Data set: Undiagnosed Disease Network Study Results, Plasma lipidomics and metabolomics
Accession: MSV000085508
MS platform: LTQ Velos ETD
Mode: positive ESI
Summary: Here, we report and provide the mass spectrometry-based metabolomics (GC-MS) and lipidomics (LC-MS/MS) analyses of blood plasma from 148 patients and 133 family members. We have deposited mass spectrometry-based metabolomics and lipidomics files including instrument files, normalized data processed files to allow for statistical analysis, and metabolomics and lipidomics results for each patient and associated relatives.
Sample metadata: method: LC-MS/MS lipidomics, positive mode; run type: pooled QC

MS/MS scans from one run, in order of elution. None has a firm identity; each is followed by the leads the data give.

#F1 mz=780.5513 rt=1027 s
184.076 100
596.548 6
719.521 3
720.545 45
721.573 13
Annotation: Best ion formula, uncertain: C44H79NO8P+.

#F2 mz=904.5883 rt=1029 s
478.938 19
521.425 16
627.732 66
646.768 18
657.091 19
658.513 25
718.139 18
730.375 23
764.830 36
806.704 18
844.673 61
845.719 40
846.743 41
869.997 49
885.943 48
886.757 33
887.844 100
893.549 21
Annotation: Best ion formula, uncertain: C47H87NO13P+. Much of the strong signal is not assigned to this ion.

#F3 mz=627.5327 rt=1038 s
91.054 18 C7H7+
93.069 10 C7H9+
95.085 30 C7H11+
97.101 9 C7H13+
105.069 15 C8H9+
107.085 8 C8H11+
109.101 19 C8H13+
117.069 7 C9H9+
119.085 23 C9H11+
121.101 8 C9H13+
123.116 10 C9H15+
131.085 9 C10H11+
133.101 17 C10H13+
147.117 8 C11H15+
203.179 19 C15H23+
341.304 100 C21H41O3+
395.315 10 C24H43O4+
627.533 39 C41H71O4+ precursor
Annotation: Best ion formula, uncertain: C41H71O4+.

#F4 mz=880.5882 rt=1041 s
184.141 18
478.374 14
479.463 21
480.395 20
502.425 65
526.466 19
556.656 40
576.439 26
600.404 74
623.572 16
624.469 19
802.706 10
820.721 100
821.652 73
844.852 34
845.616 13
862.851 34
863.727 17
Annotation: Best ion formula, uncertain: C45H87NO13P+.

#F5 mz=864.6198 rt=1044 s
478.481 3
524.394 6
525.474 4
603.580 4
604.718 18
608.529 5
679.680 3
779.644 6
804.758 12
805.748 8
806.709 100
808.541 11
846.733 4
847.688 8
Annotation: Best ion formula, uncertain: C46H90NO11S+. This scan alone may not settle the call. Much of the strong signal is not assigned to this ion.

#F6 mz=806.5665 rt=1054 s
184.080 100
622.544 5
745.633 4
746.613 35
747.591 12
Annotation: Best ion formula, uncertain: C46H81NO8P+. This scan alone may not settle the call.

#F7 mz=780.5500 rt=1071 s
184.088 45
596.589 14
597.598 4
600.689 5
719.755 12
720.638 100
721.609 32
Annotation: Best ion formula, uncertain: C44H79NO8P+. This scan alone may not settle the call. Much of the strong signal is not assigned to this ion.

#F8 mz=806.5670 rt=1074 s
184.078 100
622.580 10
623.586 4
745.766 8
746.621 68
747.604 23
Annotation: Best ion formula, uncertain: C46H81NO8P+. Much of the strong signal is not assigned to this ion.

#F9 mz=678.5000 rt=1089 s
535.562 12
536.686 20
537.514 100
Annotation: Best ion formula, uncertain: C44H69ClNO2+. This scan alone may not settle the call. Much of the strong signal is not assigned to this ion.

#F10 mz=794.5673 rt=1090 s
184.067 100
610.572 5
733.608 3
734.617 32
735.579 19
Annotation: Best ion formula, uncertain: C45H81NO8P+. Much of the strong signal is not assigned to this ion.

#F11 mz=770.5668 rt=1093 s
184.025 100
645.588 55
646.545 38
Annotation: Best ion formula, uncertain: C43H81NO8P+.

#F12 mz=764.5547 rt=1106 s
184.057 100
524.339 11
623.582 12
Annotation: Best ion formula, uncertain: C44H79NO7P+. This scan alone may not settle the call.

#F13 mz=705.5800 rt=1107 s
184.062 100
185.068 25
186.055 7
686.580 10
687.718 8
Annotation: Best ion formula, uncertain: C40H82O7P+. This scan alone may not settle the call. Much of the strong signal is not assigned to this ion.

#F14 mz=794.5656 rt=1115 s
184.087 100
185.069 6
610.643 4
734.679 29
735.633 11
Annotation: Best ion formula, uncertain: C45H81NO8P+.

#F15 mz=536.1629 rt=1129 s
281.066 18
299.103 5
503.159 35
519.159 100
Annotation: Likely siloxane background ion. This scan alone may not settle the call.

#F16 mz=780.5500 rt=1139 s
146.036 5
146.981 59 C2H5NaO4P+
197.078 5 C8H14NaO4+
227.089 5 C9H16NaO5+
245.186 5
349.233 5 C19H34NaO4+
388.910 5
400.285 5
432.216 5
437.841 5
443.457 5
575.502 31 C37H67O4+
578.427 4
597.484 100
629.190 5
672.921 4
721.477 65 C39H71NaO8P+ loss of C3H9N
780.549 45 C42H80NNaO8P+ precursor
Annotation: C42H80NNaO8P+; most likely C42H80NO8P as [M+Na]+. No structure assigned.

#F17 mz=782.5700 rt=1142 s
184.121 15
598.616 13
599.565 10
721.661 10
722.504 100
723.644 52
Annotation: Best ion formula, uncertain: C44H81NO8P+. This scan alone may not settle the call. Much of the strong signal is not assigned to this ion.

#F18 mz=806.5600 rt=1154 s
146.982 57 C2H5NaO4P+
184.073 6
465.237 4
601.518 30 C39H69O4+
623.500 100
747.492 46 C41H73NaO8P+ loss of C3H9N
806.566 25 C44H82NNaO8P+ precursor
Annotation: Best ion formula, uncertain: C44H82NNaO8P+. Likely class: Glycerophospholipids. This scan alone may not settle the call.

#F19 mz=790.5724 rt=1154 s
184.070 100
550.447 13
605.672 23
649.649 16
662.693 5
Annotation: Best ion formula, uncertain: C46H81NO7P+.

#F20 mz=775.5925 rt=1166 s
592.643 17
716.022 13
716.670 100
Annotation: Best ion formula, uncertain: C42H84N2O8P+. This scan alone may not settle the call. Much of the strong signal is not assigned to this ion.

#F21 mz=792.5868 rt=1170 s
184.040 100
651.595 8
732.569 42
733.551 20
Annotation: Best ion formula, uncertain: C46H83NO7P+.

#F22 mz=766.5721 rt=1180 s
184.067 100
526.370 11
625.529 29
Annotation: Ion formula C44H81NO7P+; adduct and structure open. Much of the strong signal is not assigned to this ion.

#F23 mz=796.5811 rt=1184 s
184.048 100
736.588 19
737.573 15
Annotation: Best ion formula, uncertain: C45H83NO8P+. This scan alone may not settle the call.

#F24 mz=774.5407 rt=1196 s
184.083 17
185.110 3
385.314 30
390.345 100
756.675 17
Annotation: Best ion formula, uncertain: C45H77NO7P+. This scan alone may not settle the call. Much of the strong signal is not assigned to this ion.

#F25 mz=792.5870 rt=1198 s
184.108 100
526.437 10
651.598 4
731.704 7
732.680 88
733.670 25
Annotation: Best ion formula, uncertain: C46H83NO7P+. Much of the strong signal is not assigned to this ion.
